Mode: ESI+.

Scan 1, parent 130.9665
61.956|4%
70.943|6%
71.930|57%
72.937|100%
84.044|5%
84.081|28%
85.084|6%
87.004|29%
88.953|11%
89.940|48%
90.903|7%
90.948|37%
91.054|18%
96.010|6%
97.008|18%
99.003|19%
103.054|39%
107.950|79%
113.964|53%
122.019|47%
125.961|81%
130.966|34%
Probably not a sample metabolite as such: iron adduct ion, FeC2H5NO2+. Estimated probability 0.97. Elutes at 2.5 min.

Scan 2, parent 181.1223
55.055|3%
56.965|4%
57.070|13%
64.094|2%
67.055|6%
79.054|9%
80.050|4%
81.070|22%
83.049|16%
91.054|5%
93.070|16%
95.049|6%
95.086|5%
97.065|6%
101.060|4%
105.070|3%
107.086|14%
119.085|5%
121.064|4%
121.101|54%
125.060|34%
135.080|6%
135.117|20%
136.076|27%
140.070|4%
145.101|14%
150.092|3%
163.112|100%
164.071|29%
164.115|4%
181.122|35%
Precursor loses H2O to 163.112, CH2O2 to 135.117, C4H8 to 125.060, C2H4O2 to 121.101. Fragments: 163.112 C11H15O+, 135.117 C10H15+, 125.060 C7H9O2+, 121.101 C9H13+, 93.070 C7H9+, 81.070 C6H9+. Likely formula C11H16O2 ([M+H]+, ion C11H17O2+). Estimated probability 0.87. Elutes at 2.6 min.
Structure candidates for C11H16O2 [M+H]+, most likely first: Dihydroactinidiolide, CC1(C)CCCC2(C)OC(=O)C=C12: 0.30; 4-(4-methylpent-3-enyl)-2,3-dihydropyran-6-one, CC(C)=CCCC1=CC(=O)OCC1: 0.05; something else: 0.65

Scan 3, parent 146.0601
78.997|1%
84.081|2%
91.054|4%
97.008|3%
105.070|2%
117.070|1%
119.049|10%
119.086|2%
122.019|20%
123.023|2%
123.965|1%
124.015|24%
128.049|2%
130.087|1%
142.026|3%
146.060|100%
Precursor loses HCN to 119.049. Assigned ions: 128.049 C9H6N+, 119.049 C8H7O+, 91.054 C7H7+. The ion is C9H8NO+. Elutes at 2.6 min.

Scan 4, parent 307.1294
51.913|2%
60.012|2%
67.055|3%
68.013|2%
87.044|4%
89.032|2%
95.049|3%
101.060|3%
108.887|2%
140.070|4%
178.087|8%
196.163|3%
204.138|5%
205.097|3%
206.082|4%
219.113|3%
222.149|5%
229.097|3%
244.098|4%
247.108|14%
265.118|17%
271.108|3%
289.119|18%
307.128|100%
Precursor loses H2O to 289.119, C2H2O to 265.118, C2H4O2 to 247.108, C5H7NO3 to 178.087. Main product ions: 289.119 C15H17N2O4+, 265.118 C13H17N2O4+, 247.108 C13H15N2O3+, 178.087 C10H12NO2+. Likely formula C15H18N2O5 ([M+H]+, ion C15H19N2O5+). Estimated probability 0.85. Elutes at 2.6 min.

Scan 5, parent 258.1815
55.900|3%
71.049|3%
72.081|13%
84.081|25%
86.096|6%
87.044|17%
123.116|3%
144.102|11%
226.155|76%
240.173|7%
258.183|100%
Precursor loses CH4O to 226.155. Tentative composition C12H24N3O3+. This scan alone may not settle the call. Estimated probability 0.69. Elutes at 2.6 min.

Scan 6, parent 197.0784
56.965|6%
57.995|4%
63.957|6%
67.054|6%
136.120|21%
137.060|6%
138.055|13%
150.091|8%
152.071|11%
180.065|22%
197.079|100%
Tentative composition C8H14NaO4+. This ion alone may not settle the call. Elutes at 2.6 min.

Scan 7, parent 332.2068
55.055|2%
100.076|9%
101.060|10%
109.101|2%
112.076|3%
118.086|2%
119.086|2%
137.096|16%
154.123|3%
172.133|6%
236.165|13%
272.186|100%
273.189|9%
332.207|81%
Precursor loses C2H4O2 to 272.186. Main product ions: 272.186 C14H26NO4+, 236.165 C14H22NO2+, 137.096 C9H13O+, 101.060 C5H9O2+. Likely formula C16H29NO6 ([M+H]+, ion C16H30NO6+). Estimated probability 0.79. Elutes at 2.7 min.

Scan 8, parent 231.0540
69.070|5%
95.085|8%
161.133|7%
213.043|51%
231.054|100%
Reads as metal adduct ion. This scan alone may not settle the call. Estimated probability 0.93. Elutes at 2.7 min.

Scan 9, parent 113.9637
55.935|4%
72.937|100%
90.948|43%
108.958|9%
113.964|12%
Probably not a sample metabolite as such: iron adduct ion, FeC2H4NO+. Estimated probability 0.97. Elutes at 2.7 min.

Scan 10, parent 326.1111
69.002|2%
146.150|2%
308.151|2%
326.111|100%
Tentative composition C15H17N3NaO4+. This ion alone may not settle the call. Elutes at 2.7 min.

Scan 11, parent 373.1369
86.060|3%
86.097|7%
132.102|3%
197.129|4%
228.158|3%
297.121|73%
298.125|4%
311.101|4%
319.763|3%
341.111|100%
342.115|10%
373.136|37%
Precursor loses CH4O to 341.111. Likely formula C17H22N2O6 ([M+Na]+, ion C17H22N2NaO6+). This ion alone may not settle the call. Estimated probability 0.79. Elutes at 2.7 min.

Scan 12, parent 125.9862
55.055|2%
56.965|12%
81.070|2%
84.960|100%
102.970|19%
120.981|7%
Probably not a sample metabolite as such: calcium adduct ion, CaC3H4NO2+. Estimated probability 0.65. Elutes at 2.7 min.

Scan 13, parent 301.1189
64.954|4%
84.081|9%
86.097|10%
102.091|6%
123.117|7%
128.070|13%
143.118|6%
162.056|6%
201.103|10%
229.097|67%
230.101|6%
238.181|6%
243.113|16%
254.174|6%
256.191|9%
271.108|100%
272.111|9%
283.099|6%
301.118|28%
Precursor loses CH2O to 271.108. Low-mass fragments fit 128.070 C6H10NO2+, 86.097 C5H12N+, 84.081 C5H10N+. Ranked ion formulas (unconfirmed): C16H17N2O4+ (68% of fragment height). Elutes at 2.7 min.

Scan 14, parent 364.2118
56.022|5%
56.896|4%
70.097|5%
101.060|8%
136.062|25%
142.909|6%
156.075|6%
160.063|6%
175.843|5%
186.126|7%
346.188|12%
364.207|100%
Low-mass fragments fit 136.062 C5H6N5+, 101.060 C5H9O2+. Elutes at 2.8 min.

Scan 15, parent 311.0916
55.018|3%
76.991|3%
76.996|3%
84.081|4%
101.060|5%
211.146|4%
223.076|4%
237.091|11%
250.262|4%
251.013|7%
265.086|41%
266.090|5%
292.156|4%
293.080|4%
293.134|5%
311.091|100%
Precursor loses H2O to 293.080, CH2O2 to 265.086, C2H2O3 to 237.091. The ion is C18H15O5+. This scan alone may not settle the call. Estimated probability 0.96. Elutes at 2.8 min.

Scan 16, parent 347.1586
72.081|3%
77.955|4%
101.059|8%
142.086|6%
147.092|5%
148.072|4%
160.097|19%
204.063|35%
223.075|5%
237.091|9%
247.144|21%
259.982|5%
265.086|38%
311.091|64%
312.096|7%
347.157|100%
Low-mass fragments fit 160.097 C7H14NO3+, 147.092 C9H11N2+, 142.086 C7H12NO2+. Elutes at 2.8 min.

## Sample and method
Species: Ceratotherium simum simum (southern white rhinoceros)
Instrument: Q Exactive
Study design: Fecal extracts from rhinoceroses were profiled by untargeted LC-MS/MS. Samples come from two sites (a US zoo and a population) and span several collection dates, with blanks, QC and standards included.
Sex: female
Extract: methanol-water (1:1)
Material: feces
Health: healthy
Method: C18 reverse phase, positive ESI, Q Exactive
Project: SD Zoo - Rhino fecal samples 2019
